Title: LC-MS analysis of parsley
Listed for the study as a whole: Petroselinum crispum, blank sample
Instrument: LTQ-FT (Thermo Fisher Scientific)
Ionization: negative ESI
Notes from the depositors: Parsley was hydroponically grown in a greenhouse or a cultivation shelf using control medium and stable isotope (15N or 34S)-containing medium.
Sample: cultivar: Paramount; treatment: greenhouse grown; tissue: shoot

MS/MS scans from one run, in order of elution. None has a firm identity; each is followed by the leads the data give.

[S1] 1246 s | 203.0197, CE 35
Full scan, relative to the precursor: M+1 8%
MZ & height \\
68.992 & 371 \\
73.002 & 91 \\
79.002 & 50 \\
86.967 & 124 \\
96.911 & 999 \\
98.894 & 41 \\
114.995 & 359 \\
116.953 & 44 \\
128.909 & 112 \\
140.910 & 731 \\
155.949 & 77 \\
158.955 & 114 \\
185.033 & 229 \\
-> Reads as inorganic or metal-containing ion. (p = 0.65)

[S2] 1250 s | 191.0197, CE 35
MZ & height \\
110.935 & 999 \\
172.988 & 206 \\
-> Ion formula probably C6H7O7-. Some main peaks are unassigned, so the spectrum may be mixed. The spectrum may be mixed.

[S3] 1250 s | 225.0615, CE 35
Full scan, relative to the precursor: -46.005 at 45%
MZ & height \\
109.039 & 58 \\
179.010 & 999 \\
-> The ion is C7H13O8-. This scan alone may not settle the call. Some main peaks are unassigned, so the spectrum may be mixed.
